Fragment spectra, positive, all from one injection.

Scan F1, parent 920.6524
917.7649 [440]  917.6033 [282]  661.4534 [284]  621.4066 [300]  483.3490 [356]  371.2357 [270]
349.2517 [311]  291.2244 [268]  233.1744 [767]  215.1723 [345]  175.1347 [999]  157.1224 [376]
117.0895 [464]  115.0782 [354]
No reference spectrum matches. Formula: undetermined. Low-mass fragments fit 157.1224 C9H17O2+. It comes off at 686 s.

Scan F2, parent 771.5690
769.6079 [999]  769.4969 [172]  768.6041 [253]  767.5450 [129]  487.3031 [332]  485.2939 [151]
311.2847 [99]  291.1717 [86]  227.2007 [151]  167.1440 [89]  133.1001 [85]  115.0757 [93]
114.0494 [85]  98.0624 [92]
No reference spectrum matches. Formula: undetermined. Low-mass fragments fit 133.1001 C10H13+, 115.0757 C6H11O2+. It comes off at 688 s.

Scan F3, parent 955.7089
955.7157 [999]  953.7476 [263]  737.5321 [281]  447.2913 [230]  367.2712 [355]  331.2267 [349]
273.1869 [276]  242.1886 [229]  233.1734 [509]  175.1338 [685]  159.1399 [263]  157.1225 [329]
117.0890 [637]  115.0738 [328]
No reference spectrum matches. Formula: undetermined. Low-mass fragments fit 157.1225 C9H17O2+. It comes off at 696 s.

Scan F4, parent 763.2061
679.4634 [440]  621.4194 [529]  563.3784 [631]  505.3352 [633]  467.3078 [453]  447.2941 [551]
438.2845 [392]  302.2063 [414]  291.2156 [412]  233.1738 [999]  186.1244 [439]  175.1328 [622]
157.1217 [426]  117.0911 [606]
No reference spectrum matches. Formula: undetermined. Low-mass fragments fit 117.0911 C6H13O2+. It comes off at 756 s.

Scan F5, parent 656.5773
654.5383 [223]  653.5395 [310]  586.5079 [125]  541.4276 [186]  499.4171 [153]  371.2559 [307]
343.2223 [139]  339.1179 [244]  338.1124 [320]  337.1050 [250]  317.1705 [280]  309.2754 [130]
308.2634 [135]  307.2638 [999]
Ion formula probably C39H78NO6+. This scan alone may not settle the call. It comes off at 781 s.

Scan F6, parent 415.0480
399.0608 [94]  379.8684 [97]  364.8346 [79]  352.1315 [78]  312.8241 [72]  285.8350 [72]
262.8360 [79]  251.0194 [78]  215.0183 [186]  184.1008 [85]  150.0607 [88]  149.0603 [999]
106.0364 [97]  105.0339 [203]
Ion formula probably C15H16ClN4O6S+. This scan alone may not settle the call. It comes off at 809 s.

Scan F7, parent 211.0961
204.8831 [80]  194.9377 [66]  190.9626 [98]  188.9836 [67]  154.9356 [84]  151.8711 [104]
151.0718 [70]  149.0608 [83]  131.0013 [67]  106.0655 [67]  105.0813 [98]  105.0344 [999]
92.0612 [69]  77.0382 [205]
Composition C11H15O4+; not identified further. This scan alone may not settle the call. It comes off at 823 s.

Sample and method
Sample origin: Homo sapiens
MS platform: maXis
Study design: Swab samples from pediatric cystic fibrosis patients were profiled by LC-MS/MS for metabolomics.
Method: maXis LC-MS/MS
Clinical group: pediatric cystic fibrosis
Project: Pediatric CF samples
